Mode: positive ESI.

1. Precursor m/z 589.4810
81.070[4] C6H9+
83.086[2] C6H11+
89.060[3]
93.071[2] C7H9+
95.086[3] C7H11+
97.102[2] C7H13+
99.045[2]
107.087[2]
109.101[3] C8H13+
121.103[3]
123.043[2] C7H7O2+
133.065[8] C9H9O+
133.088[2]
133.103[2]
177.091[25] C11H13O2+
178.097[2]
251.129[2]
313.274[3] C19H37O3+
335.227[2]
335.294[19] C22H39O2+
336.303[2]
589.481[100] precursor
-> Likely formula C35H66O5 ([M+Na]+, ion C35H66NaO5+). Elutes at 8.0 min.

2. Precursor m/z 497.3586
81.070[4] C6H9+
95.086[6] C7H11+
109.101[4] C8H13+
121.101[3]
205.120[3] C11H18NaO2+
249.147[3] C13H22NaO3+
250.253[8]
261.146[24] C14H22NaO3+
262.149[3]
280.263[13]
298.274[4]
329.210[4]
343.225[13] C20H32NaO3+
344.227[4]
381.276[4] C24H38NaO2+
397.273[4] C24H38NaO3+
439.319[3]
465.334[12] C29H46NaO3+ (loss of CH4O)
466.338[5]
479.350[15] C30H48NaO3+ (loss of H2O)
480.362[7]
497.359[100] precursor
-> Tentative composition C30H50NaO4+. Elutes at 8.0 min.
Possible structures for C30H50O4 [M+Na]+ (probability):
Isoiridogermanal, CC(C)=CCCC(C)=CCC(O)C(C)=CCCC1(C)C(CCCO)C(=C(C)C=O)CCC1(C)O: 0.07
CC(C)=CC(O)CC(C)=CCCC(C)=CCCC1(C)C(CCCO)C(=C(C)C=O)CCC1(C)O: 0.04
none of these: 0.89

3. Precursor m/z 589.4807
81.070[6] C6H9+
83.086[3] C6H11+
89.060[6]
93.070[2]
95.086[6] C7H11+
97.101[2] C7H13+
99.044[2]
107.086[2]
109.101[3] C8H13+
119.086[2]
121.101[2]
123.117[1]
133.086[3]
133.101[1]
135.117[2]
161.133[2]
177.113[1]
273.257[2]
313.274[3] C19H37O3+
335.294[54] C22H39O2+
336.297[8]
589.481[100] precursor
-> Likely formula C35H66O5 ([M+Na]+, ion C35H66NaO5+). Likely class: Glycerolipids. A better scan would help confirm this. Elutes at 7.9 min.

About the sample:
Organisms in the study include: Homo sapiens, Propionibacterium acnes
Acquired on: Q Exactive
Preparation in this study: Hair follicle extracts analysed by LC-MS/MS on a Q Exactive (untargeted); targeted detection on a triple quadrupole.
Title: hair follicles propimycin detection
Tags: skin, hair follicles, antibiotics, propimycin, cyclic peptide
